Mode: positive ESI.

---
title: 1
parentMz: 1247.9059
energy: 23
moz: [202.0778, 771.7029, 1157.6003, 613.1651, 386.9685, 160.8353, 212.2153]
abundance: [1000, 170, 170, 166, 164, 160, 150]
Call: Tentative composition C64H119N12O12+. Confidence 0.70. Eluted at 26.0 min.
Ranked candidates for C64H115N11O12 [M+NH4]+: CC=CCC(C)C(O)C1C(=O)NC(CC)C(=O)N(C)CC(=O)CN(C)C(CC(C)C)C(=O)NC(C(C)C)C(=O)N(C)C(CC(C)C)C(=O)NC(C)C(=O)N(C)C(C)C(=O)N(C)C(CC(C)C)C(=O)N(C)C(CC(C)C)C(=O)N(C)C(C(C)C)C(=O)N1C 20% | CC=CCC(C)C(O)C1C(=O)NC(CC)C(=O)N(C)CC(=O)CN(C)C(CC(C)C)C(=O)NC(C(C)C)C(=O)N(C)C(CC(C)C)C(=O)N(C)C(C)C(=O)NC(C)C(=O)N(C)C(CC(C)C)C(=O)N(C)C(CC(C)C)C(=O)N(C)C(C(C)C)C(=O)N1C 8% | CC=CCC(C)C(O)C1C(=O)NC(CC)C(=O)N(C)CC(=O)N(C)C(CC(C)C)C(=O)NC(C(C)C)C(=O)N(C)C(CC(C)C)C(=O)NC(C(C)C)C(=O)NC(C)C(=O)N(C)C(CC(C)C)C(=O)N(C)C(CC(C)C)C(=O)N(C)C(C(C)C)C(=O)N1C 6% | CC=CCC(C)C(O)C1C(=O)NC(C(C)C)C(=O)N(C)C(C)C(=O)N(C)C(CC(C)C)C(=O)NC(C(C)C)C(=O)N(C)C(CC(C)C)C(=O)NC(C)C(=O)NC(C)C(=O)N(C)C(CC(C)C)C(=O)N(C)C(CC(C)C)C(=O)N(C)C(C(C)C)C(=O)N1C 5% | CC=CCC(C)C(OCC)C1C(=O)NC(CC)C(=O)N(C)CC(=O)N(C)C(CC(C)C)C(=O)NC(C(C)C)C(=O)N(C)C(CC(C)C)C(=O)NC(C)C(=O)NC(C)C(=O)N(C)C(CC(C)C)C(=O)N(C)C(CC(C)C)C(=O)N(C)C(C(C)C)C(=O)N1C 5% | not listed 56%

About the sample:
Organism: Homo sapiens
Acquired on: Thermo Orbitrap Exploris 240
Treatment: HCMV infection (TB40/E-GFP)
Strain: HFF-hTERT fibroblasts
Material: cultured fibroblast cells
Time: 24 hours post infection
Sample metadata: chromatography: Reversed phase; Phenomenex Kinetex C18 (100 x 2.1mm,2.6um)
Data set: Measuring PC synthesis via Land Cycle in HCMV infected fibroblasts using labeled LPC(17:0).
